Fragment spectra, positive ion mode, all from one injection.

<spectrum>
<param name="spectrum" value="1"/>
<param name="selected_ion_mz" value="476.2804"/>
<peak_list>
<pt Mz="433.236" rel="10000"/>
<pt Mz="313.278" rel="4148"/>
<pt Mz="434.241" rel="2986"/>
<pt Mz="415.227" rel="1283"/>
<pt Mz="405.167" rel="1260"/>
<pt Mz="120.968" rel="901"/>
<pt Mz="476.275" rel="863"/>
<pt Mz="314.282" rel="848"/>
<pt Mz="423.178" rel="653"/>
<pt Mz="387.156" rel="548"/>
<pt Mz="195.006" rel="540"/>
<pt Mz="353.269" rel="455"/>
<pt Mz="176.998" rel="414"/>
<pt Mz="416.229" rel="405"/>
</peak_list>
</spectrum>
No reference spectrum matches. Formula candidates: C23H43NO7P+ (score 0.09, explains 51%). Retention time: 6.4 min.

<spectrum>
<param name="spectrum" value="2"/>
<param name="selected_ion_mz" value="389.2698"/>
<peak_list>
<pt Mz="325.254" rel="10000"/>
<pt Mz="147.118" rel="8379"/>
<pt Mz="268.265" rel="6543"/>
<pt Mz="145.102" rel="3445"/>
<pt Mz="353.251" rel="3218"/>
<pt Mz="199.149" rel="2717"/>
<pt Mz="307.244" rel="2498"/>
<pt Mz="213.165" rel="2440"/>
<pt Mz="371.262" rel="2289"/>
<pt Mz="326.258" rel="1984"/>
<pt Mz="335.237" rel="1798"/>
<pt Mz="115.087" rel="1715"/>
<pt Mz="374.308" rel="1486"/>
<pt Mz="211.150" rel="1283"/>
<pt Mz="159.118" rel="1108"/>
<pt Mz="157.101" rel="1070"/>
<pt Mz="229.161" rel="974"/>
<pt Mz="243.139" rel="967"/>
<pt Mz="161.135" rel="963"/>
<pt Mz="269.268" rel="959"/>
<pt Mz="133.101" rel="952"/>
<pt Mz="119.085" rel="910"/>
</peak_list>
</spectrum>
The ion is C24H37O4+. This scan alone may not settle the call. Retention time: 5.7 min.
Peak assignments: 335.237: C24H31O+; 325.254: C23H33O+; 243.139: C16H19O2+; 213.165: C16H21+; 199.149: C15H19+; 159.118: C12H15+; 157.101: C12H13+; 147.118: C11H15+; 145.102: C11H13+; 133.101: C10H13+; 119.085: C9H11+

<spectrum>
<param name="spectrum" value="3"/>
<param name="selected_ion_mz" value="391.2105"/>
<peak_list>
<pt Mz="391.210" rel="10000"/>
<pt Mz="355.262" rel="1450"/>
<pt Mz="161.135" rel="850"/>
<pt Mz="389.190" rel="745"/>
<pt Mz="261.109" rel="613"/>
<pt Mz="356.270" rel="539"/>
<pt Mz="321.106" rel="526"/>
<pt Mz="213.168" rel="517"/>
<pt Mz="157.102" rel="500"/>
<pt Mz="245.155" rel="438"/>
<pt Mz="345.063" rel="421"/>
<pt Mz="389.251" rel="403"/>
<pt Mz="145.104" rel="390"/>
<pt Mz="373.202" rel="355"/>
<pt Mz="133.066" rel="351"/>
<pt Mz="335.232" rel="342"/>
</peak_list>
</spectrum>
Ion formula probably C20H32NaO6+. Retention time: 4.5 min.

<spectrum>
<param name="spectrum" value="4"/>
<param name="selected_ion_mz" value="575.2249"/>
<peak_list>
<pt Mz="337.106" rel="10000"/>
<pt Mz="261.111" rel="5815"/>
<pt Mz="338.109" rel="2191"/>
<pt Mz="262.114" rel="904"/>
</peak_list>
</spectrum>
Ion formula probably C31H36NaO9+. Retention time: 4.6 min.
Peak assignments: 337.106: C18H18NaO5+; 261.111: C13H18NaO4+

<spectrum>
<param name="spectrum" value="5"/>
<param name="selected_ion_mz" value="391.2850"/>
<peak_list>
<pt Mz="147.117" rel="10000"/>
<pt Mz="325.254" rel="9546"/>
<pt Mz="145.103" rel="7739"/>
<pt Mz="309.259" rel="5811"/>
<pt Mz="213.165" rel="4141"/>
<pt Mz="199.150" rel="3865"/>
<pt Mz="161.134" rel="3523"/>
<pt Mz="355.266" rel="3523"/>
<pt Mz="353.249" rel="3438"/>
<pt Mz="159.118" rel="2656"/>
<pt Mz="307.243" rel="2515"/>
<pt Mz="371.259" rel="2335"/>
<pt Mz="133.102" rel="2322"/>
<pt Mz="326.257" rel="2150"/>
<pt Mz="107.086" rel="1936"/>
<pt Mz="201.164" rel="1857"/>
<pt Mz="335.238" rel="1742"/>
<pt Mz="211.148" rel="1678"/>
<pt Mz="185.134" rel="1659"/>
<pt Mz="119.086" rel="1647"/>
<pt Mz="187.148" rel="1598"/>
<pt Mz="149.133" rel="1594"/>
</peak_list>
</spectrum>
[M+H]+ of C24H38O4; best candidate, uncertain: 12-Ketolithocholic acid, CC(CCC(=O)O)C1CCC2C3CCC4CC(O)CCC4(C)C3CC(=O)C12C. Retention time: 5.7 min.
Peak assignments: 325.254: C23H33O+; 309.259: C23H33+; 307.243: C23H31+; 213.165: C16H21+; 211.148: C16H19+; 201.164: C15H21+; 187.148: C14H19+; 159.118: C12H15+; 149.133: C11H17+; 147.117: C11H15+; 133.102: C10H13+; 119.086: C9H11+; 107.086: C8H11+
Candidates for C24H38O4 [M+H]+, with the chance of each: 12-Ketolithocholic acid, CC(CCC(=O)O)C1CCC2C3CCC4CC(O)CCC4(C)C3CC(=O)C12C (0.52); 7beta-Hydroxy-12-oxo-5beta-cholan-24-oic Acid, CC(CCC(=O)O)C1CCC2C3C(O)CC4CCCCC4(C)C3CC(=O)C12C (0.04); other (0.44)

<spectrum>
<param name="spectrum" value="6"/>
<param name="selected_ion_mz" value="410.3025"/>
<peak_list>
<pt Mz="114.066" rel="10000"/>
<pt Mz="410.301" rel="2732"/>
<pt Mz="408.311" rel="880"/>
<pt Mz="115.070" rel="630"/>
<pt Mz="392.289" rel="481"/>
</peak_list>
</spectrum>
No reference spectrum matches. Formula candidates: C22H40N3O4+ (score 0.58, explains 38%). The first would be C22H39N3O4 as [M+H]+. Low-mass fragments fit 114.066 C4H8N3O+. Retention time: 5.1 min.

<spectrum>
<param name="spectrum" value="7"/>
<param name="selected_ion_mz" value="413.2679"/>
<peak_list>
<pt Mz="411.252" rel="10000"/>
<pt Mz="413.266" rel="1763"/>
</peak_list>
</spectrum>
The ion is C24H38NaO4+. This scan alone may not settle the call. Retention time: 5.7 min.

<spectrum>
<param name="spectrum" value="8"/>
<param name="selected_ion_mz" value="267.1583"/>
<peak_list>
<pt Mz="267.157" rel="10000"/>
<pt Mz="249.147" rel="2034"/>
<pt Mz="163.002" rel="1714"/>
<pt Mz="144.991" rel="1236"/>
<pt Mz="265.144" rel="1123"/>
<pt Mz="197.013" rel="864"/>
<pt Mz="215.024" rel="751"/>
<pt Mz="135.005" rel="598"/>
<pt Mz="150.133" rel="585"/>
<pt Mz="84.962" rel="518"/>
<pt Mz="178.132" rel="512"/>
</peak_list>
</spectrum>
Ion formula probably C13H24NaO4+. This scan alone may not settle the call. Retention time: 5.7 min.

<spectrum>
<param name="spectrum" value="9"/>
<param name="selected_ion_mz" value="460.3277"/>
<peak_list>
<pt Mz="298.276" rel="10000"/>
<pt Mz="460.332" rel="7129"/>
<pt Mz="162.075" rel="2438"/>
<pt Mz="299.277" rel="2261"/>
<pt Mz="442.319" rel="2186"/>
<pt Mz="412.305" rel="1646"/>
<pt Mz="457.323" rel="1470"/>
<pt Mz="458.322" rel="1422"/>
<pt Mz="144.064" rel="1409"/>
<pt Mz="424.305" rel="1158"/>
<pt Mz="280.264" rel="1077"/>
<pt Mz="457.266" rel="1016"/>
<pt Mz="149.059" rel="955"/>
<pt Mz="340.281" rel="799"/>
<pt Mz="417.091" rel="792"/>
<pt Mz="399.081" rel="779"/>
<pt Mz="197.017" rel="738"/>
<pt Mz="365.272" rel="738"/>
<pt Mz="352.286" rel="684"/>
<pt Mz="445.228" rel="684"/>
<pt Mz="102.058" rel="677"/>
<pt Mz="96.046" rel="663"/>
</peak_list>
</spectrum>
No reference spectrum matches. Formula: undetermined. Neutral losses: 2 H2O to 424.305. Retention time: 5.7 min.

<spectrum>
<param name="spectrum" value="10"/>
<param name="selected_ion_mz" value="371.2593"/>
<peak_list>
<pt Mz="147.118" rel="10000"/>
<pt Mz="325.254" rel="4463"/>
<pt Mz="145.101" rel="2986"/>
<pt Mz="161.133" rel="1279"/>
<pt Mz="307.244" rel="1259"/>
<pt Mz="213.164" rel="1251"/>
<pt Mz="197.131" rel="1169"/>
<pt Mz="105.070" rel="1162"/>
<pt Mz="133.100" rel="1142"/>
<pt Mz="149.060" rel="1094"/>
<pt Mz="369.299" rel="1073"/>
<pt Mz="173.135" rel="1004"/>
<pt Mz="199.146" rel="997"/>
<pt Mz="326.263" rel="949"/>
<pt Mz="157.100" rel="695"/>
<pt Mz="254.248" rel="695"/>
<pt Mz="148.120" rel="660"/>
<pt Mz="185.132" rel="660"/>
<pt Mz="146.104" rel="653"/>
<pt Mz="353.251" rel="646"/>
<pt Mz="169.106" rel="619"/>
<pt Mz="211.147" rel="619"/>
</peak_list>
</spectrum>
The ion is C24H35O3+. This scan alone may not settle the call. Retention time: 5.7 min.

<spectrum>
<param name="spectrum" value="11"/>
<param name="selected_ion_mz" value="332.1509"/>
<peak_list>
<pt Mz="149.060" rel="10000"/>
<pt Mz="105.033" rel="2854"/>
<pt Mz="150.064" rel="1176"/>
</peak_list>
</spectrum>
[M+NH4]+ of C18H18O5; probably Diethylene glycol dibenzoate, O=C(OCCOCCOC(=O)c1ccccc1)c1ccccc1 or a near isomer. Retention time: 5.0 min.
Peak assignments: 149.060: C9H9O2+; 105.033: C7H5O+
Candidates for C18H18O5 [M+NH4]+, with the chance of each: Diethylene glycol dibenzoate, O=C(OCCOCCOC(=O)c1ccccc1)c1ccccc1 (0.49); other (0.51)

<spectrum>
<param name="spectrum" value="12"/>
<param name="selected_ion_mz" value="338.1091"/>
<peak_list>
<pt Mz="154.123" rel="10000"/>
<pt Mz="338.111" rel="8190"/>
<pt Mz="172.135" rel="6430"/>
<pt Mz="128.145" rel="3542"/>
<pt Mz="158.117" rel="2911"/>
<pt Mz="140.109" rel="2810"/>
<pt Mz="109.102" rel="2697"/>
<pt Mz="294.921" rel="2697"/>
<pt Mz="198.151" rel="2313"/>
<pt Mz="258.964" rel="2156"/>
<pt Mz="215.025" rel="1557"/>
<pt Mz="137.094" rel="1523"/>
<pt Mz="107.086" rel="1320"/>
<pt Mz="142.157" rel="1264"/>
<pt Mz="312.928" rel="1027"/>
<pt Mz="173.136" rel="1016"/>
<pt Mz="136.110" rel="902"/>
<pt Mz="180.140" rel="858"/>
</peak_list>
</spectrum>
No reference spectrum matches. Formula: undetermined. Low-mass fragments fit 107.086 C8H11+. Retention time: 4.8 min.

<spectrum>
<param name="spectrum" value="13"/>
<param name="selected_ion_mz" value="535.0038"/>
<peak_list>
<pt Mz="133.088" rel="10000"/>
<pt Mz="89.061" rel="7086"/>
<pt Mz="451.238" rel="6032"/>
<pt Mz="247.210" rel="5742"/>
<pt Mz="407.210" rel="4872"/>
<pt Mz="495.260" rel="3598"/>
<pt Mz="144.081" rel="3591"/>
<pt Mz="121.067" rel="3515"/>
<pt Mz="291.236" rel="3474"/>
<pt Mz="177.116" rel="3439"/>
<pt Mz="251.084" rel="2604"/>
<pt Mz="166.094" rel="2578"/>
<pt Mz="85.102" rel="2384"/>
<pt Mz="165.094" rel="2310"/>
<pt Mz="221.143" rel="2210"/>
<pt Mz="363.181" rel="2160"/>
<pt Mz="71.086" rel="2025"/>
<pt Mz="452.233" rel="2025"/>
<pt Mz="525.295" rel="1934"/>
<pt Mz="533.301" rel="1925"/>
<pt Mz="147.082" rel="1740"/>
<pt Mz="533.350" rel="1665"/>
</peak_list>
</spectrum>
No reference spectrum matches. Formula: undetermined. Low-mass fragments fit 144.081 C10H10N+, 85.102 C6H13+, 71.086 C5H11+. Retention time: 6.9 min.

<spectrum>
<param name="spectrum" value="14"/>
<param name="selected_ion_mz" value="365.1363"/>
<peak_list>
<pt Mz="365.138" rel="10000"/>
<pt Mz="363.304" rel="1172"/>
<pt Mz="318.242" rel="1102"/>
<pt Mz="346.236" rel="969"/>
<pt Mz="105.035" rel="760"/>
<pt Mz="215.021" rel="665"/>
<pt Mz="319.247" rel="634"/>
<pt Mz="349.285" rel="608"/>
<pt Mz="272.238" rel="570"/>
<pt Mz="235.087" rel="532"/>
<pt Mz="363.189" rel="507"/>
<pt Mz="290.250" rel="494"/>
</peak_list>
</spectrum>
Ion formula probably C20H22NaO5+. Another ion of the same compound would help confirm this. Retention time: 5.2 min.

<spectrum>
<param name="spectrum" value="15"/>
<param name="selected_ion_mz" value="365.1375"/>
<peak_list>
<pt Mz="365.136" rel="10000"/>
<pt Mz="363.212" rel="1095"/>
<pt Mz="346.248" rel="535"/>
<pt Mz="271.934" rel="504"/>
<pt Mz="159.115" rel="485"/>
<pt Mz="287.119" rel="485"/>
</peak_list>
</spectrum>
The ion is C20H22NaO5+. Another ion of the same compound would help confirm this. Retention time: 4.7 min.

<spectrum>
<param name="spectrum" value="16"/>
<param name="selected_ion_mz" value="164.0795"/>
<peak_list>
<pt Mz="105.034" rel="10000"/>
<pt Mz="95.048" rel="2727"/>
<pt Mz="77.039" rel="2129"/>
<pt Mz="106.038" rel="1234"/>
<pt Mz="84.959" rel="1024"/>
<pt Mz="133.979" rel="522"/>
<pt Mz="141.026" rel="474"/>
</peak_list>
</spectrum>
The ion is C10H11O2+. What was isolated is the M+1 isotope of that ion. Retention time: 4.6 min.

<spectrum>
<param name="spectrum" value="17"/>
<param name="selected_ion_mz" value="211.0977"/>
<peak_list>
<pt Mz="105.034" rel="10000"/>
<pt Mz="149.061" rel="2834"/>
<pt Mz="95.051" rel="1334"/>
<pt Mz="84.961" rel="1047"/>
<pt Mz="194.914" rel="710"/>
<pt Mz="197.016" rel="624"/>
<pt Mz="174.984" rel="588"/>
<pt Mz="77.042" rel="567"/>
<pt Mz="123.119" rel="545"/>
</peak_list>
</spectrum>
Likely 2-(2-Hydroxyethoxy)ethyl benzoate, O=C(OCCOCCO)c1ccccc1 (C11H14O4, [M+H]+). This scan alone may not settle the call. Retention time: 5.1 min.
Peak assignments: 105.034: C7H5O+ benzoyl
Candidates for C11H14O4 [M+H]+, with the chance of each: 2-(2-Hydroxyethoxy)ethyl benzoate, O=C(OCCOCCO)c1ccccc1 (0.70); other (0.30)

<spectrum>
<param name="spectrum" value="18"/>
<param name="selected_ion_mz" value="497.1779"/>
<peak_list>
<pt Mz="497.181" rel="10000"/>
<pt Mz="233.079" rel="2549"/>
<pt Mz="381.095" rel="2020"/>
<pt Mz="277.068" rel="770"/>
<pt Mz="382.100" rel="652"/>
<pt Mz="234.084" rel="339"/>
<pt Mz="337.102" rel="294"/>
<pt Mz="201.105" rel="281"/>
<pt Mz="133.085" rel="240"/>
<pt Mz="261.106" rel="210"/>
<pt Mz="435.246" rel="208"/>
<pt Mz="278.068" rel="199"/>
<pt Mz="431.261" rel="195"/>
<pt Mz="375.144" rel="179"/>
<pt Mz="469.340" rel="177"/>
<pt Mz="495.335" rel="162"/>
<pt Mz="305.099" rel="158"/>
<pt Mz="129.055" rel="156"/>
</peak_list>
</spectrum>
C25H30NaO9+; most likely C25H30O9 as [M+Na]+. No structure assigned. This scan alone may not settle the call. Retention time: 5.7 min.
Peak assignments: 497.181: C25H30NaO9+ precursor; 381.095: C19H18NaO7+; 375.144: C20H23O7+; 305.099: C14H18NaO6+; 277.068: C12H14NaO6+; 233.079: C11H14NaO4+; 133.085: C6H13O3+; 129.055: C6H9O3+

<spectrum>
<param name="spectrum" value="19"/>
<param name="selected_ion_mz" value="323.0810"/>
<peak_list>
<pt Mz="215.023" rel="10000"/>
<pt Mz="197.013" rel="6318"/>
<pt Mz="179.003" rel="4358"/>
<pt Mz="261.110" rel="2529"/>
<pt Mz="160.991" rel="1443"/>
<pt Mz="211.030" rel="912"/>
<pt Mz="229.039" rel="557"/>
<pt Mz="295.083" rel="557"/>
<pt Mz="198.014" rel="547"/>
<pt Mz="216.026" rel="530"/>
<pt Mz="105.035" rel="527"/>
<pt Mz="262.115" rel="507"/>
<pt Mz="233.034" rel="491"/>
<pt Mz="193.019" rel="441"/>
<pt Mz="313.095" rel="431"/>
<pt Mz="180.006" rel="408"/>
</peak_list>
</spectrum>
Likely metal adduct ion. Retention time: 4.5 min.

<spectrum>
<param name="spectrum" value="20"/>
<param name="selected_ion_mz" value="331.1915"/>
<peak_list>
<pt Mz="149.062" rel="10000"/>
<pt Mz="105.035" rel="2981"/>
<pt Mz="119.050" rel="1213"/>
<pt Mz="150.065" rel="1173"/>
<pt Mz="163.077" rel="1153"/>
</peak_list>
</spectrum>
Ion formula probably C20H27O4+. This scan alone may not settle the call. Much of the strong signal is not assigned to this ion. Retention time: 6.4 min.

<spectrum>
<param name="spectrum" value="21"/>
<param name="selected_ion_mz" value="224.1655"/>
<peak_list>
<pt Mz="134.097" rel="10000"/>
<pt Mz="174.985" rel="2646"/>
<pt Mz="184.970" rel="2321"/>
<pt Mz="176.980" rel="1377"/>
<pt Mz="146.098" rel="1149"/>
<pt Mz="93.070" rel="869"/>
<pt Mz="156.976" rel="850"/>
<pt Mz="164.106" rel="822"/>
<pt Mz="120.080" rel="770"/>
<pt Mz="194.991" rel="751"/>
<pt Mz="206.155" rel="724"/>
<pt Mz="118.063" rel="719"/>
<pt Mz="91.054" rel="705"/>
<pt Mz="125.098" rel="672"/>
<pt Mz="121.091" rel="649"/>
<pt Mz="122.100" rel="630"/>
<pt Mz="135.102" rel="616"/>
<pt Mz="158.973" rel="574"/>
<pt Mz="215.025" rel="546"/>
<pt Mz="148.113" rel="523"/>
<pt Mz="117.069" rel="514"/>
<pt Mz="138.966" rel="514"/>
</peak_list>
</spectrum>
C13H22NO2+; most likely C13H21NO2 as [M+H]+. No structure assigned. Retention time: 4.5 min.
Peak assignments: 148.113: C10H14N+; 134.097: C9H12N+; 120.080: C8H10N+; 117.069: C9H9+; 93.070: C7H9+; 91.054: C7H7+

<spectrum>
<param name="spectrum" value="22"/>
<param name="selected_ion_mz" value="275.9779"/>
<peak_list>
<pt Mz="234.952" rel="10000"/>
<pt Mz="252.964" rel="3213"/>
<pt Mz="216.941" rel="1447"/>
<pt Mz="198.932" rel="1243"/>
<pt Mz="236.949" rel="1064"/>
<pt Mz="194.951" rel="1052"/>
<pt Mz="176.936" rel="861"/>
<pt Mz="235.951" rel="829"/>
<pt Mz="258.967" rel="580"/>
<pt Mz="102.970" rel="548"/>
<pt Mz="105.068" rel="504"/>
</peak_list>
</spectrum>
Likely inorganic or metal-containing ion. Retention time: 4.9 min.

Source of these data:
Source: Homo sapiens
Mass spectrometer: impact
Study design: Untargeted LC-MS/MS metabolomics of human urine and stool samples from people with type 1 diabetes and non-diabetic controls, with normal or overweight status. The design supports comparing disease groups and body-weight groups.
Sample metadata: material: Stool; method: C18 RP-UHPLC, positive mode, Bruker Maxis Impact
Title: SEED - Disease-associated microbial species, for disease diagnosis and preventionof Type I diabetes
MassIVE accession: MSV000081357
